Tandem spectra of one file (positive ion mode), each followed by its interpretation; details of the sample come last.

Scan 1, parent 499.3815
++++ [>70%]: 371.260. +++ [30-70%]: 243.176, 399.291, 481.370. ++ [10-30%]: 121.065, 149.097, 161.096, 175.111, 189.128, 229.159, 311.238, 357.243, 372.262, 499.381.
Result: Ion formula probably C32H51O4+. A better scan would help confirm this. Eluted at 8.3 min.

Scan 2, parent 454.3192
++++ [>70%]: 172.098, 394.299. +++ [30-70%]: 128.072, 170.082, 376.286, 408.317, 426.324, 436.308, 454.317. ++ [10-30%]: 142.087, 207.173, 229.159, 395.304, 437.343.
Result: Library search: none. Tentative formulas, best first: C25H44NO6+, score 0.83. If right, neutral C25H43NO6, [M+H]+. Assuming C25H44NO6+: fragments: 426.324 C24H44NO5+, 394.299 C23H40NO4+, 172.098 C8H14NO3+, 170.082 C8H12NO3+. Losses from the precursor: H2O to 436.308, CO to 426.324, CH2O2 to 408.317, C2H4O2 to 394.299. Eluted at 8.1 min.

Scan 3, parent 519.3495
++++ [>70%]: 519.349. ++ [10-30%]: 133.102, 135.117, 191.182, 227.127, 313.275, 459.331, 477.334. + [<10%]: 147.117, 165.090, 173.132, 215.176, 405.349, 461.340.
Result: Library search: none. Formula: undetermined. Losses from the precursor: C2H4O2 to 459.331. Eluted at 9.1 min.

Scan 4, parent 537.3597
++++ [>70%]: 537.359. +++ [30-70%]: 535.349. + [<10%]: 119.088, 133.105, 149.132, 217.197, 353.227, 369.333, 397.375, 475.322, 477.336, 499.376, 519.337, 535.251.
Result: Ion formula probably C32H50NaO5+. A better scan would help confirm this. Eluted at 8.7 min.

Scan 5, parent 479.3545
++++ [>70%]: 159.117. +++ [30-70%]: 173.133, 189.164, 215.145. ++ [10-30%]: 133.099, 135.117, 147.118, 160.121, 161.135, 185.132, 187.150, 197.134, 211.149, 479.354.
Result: Main product ions: 189.164 C14H21+, 159.117 C12H15+. Ion formula probably C32H47O3+. Eluted at 8.1 min.

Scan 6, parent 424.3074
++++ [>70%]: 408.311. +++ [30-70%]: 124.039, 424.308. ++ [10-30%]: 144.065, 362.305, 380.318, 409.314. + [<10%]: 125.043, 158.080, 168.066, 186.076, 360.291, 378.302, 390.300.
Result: Fragment formulas: 380.318 C23H42NO3+, 362.305 C23H40NO2+, 186.076 C8H12NO4+, 168.066 C8H10NO3+, 144.065 C6H10NO3+, 124.039 C6H6NO2+. Ion formula probably C24H42NO5+. Eluted at 6.9 min.

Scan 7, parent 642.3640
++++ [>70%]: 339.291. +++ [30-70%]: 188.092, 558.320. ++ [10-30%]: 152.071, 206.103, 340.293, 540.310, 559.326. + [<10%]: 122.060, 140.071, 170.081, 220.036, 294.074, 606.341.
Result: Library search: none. Formula: undetermined. Eluted at 7.0 min.

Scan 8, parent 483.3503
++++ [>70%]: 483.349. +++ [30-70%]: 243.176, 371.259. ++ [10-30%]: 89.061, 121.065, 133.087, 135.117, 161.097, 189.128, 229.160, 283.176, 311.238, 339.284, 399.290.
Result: Ion formula probably C31H47O4+. A better scan would help confirm this. Eluted at 8.2 min.

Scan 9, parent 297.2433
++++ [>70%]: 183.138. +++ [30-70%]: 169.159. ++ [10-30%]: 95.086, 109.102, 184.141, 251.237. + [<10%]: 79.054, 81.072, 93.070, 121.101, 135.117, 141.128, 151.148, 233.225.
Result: Fragments: 183.138 C11H19O2+, 169.159 C11H21O+, 95.086 C7H11+. Ion C18H33O3+, likely [M+H]+ of C18H32O3; structure open. Eluted at 7.6 min.

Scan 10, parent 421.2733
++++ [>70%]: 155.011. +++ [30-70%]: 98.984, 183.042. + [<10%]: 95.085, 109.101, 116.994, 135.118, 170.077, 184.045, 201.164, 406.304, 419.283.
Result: Peaks explained: 155.011 C3H8O5P+, 135.118 C10H15+, 98.984 H4O4P+. Ion formula probably C21H42O6P+. Eluted at 7.9 min.

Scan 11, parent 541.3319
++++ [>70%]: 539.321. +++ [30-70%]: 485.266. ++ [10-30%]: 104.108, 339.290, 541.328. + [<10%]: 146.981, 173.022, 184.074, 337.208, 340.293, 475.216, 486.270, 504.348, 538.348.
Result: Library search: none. Tentative formulas, best first: C28H49N2O6S+, score 0.09. Losses from the precursor: C4H8 to 485.266. Fragments with one fitting formula: 104.108 C5H14NO+. Eluted at 7.2 min.

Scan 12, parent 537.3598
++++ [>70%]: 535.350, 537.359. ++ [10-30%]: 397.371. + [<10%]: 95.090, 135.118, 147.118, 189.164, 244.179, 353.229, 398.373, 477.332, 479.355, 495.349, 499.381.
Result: Ion formula probably C32H50NaO5+. A better scan would help confirm this. Eluted at 8.8 min.

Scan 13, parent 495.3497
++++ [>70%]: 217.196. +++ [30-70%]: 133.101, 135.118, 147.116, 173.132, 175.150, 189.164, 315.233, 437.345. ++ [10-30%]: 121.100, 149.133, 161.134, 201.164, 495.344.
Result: Ion formula probably C32H47O4+. A better scan would help confirm this. Eluted at 8.8 min.

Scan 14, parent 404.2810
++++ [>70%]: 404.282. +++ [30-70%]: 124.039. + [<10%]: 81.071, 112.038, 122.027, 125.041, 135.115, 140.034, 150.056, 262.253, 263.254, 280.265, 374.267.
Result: Main product ions: 150.056 C8H8NO2+, 124.039 C6H6NO2+. Ion formula probably C24H38NO4+. Eluted at 7.0 min.

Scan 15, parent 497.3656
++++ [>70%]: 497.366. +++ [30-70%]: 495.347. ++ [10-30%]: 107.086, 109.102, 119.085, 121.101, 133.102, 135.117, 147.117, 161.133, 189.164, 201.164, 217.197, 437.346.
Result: Fragment formulas: 217.197 C16H25+, 161.133 C12H17+, 147.117 C11H15+, 135.117 C10H15+, 133.102 C10H13+, 109.102 C8H13+. Ion formula probably C32H49O4+. Eluted at 8.8 min.

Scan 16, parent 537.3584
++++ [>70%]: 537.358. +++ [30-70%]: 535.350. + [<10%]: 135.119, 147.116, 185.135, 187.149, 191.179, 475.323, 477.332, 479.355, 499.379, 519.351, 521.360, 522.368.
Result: Ion formula probably C32H50NaO5+. This ion alone may not settle the call. Eluted at 8.7 min.

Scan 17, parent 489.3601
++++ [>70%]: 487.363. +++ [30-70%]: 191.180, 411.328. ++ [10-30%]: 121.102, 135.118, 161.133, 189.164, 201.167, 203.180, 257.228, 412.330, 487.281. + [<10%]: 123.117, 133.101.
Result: Fragments: 411.328 C28H43O2+, 191.180 C14H23+, 135.118 C10H15+, 121.102 C9H13+. Ion formula probably C30H49O5+. Eluted at 8.1 min.

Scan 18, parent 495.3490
++++ [>70%]: 495.350. +++ [30-70%]: 135.118, 187.149, 189.162, 493.334. ++ [10-30%]: 109.102, 121.103, 139.076, 161.132, 184.074, 201.164, 317.252, 421.349, 435.328.
Result: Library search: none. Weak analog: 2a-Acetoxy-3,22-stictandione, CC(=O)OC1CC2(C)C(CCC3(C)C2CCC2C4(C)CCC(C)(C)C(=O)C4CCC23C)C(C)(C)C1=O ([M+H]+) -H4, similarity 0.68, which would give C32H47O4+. Tentative formulas, best first: C29H51O4S+, score 0.24. Losses from the precursor: C2H4O2 to 435.328, C2H2O3 to 421.349. Fragments with one fitting formula: 135.118 C10H15+, 121.103 C9H13+, 109.102 C8H13+. Eluted at 8.4 min.

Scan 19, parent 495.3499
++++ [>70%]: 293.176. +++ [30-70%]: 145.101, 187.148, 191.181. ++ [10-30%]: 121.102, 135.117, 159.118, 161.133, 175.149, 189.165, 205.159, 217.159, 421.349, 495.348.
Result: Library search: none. Tentative formulas, best first: C29H51O4S+, score 0.22; C32H47O4+, score 0.17. Losses from the precursor: C2H2O3 to 421.349. Fragments with one fitting formula: 121.102 C9H13+. Eluted at 8.9 min.

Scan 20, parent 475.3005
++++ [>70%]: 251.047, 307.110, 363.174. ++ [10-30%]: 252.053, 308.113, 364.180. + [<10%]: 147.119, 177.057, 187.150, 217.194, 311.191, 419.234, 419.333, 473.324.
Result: Peaks explained: 419.234 C24H36O4P+, 363.174 C20H28O4P+, 307.110 C16H20O4P+. Ion C28H44O4P+, likely [M+H]+ of C28H43O4P; structure open. Class: Organic phosphoric acids and derivatives. Eluted at 8.4 min.
Chance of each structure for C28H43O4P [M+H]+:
bis(2,4-ditert-butylphenyl) hydrogen phosphate, CC(C)(C)c1ccc(OP(=O)(O)Oc2ccc(C(C)(C)C)cc2C(C)(C)C)c(C(C)(C)C)c1, p=30%
bis(2,6-ditert-butylphenyl) hydrogen phosphate, CC(C)(C)c1cccc(C(C)(C)C)c1OP(=O)(O)Oc1c(C(C)(C)C)cccc1C(C)(C)C, p=7%
CC(C)(C)CC(C)(C)c1ccc(OP(=O)(O)Oc2ccc(C(C)(C)CC(C)(C)C)cc2)cc1, p=4%
bis(3,5-ditert-butylphenyl) hydrogen phosphate, CC(C)(C)c1cc(OP(=O)(O)Oc2cc(C(C)(C)C)cc(C(C)(C)C)c2)cc(C(C)(C)C)c1, p=3%
none of these, p=56%

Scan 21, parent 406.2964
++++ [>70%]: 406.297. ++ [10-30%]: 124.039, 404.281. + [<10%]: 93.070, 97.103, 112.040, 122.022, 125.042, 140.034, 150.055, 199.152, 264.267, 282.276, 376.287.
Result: Fragments: 150.055 C8H8NO2+, 140.034 C6H6NO3+, 124.039 C6H6NO2+. Ion formula probably C24H40NO4+. Eluted at 7.4 min.

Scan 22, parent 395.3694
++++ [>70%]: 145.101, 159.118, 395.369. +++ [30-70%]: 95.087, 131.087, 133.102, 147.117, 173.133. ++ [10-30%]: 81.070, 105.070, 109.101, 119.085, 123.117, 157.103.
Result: Main product ions: 159.118 C12H15+, 147.117 C11H15+, 145.101 C11H13+, 133.102 C10H13+. Ion formula probably C29H47+. Eluted at 8.4 min.
Chance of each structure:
Ikshusterol, CCC(CCC(C)C1CCC2C3C(O)C=C4CC(O)CCC4(C)C3CCC12C)C(C)C as [M+H-2H2O]+, p=19%
Stigmast-4-ene-3,6-diol, CCC(CCC(C)C1CCC2C3CC(O)C4=CC(O)CCC4(C)C3CCC12C)C(C)C as [M+H-2H2O]+, p=4%
CCC(CCC(C)C1CCC2C3C=CC4=CC=CCC4(C)C3CCC12C)C(C)C as [M+H]+, p=4%
none of these, p=73%

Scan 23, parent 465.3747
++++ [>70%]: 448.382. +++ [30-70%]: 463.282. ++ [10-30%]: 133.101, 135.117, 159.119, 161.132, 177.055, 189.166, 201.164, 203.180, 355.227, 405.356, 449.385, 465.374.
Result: Ion formula probably C32H49O2+. A better scan would help confirm this. Eluted at 9.0 min.

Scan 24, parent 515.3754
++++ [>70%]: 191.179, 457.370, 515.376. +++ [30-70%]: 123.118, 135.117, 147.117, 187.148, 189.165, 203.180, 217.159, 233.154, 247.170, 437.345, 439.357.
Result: Assigned ions: 457.370 C30H49O3+, 191.179 C14H23+. Ion formula probably C32H51O5+. Eluted at 7.9 min.

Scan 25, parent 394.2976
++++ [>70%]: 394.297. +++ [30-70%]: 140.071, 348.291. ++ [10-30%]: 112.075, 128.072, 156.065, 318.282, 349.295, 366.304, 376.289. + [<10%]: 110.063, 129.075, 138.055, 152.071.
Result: Main product ions: 348.291 C22H38NO2+, 318.282 C21H36NO+, 140.071 C7H10NO2+, 128.072 C6H10NO2+. Ion formula probably C23H40NO4+. Eluted at 8.6 min.

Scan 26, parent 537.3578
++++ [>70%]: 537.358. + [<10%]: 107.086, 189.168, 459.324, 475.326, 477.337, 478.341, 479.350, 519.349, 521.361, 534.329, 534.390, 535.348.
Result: Ion formula probably C32H50NaO5+. A better scan would help confirm this. Eluted at 9.1 min.

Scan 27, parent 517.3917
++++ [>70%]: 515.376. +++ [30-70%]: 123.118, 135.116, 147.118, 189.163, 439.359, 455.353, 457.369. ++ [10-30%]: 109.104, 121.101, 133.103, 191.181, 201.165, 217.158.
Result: Main product ions: 457.369 C30H49O3+, 455.353 C30H47O3+, 189.163 C14H21+, 135.116 C10H15+. Ion C32H53O5+, likely [M+H]+ of C32H52O5; structure open. Eluted at 7.7 min.

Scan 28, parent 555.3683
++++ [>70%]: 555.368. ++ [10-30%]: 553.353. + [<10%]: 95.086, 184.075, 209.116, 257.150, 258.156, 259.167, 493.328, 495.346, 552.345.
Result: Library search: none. Formula: undetermined. Losses from the precursor: C2H4O2 to 495.346. Fragments with one fitting formula: 95.086 C7H11+. Eluted at 7.8 min.

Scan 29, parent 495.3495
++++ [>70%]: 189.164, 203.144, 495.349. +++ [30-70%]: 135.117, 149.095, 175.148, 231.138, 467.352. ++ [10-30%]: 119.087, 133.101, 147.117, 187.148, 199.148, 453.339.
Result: Fragment formulas: 467.352 C31H47O3+, 231.138 C15H19O2+, 203.144 C14H19O+, 189.164 C14H21+, 175.148 C13H19+, 135.117 C10H15+. Ion formula probably C32H47O4+. Eluted at 8.1 min.

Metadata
Source given for the study: food metagenome
Instrument: maXis
Material: food
Method: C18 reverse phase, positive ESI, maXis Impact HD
Dataset: GFOP - Food - Plate1-26;28
Tags: Food, Global FoodOmics, GFOP, Beverage
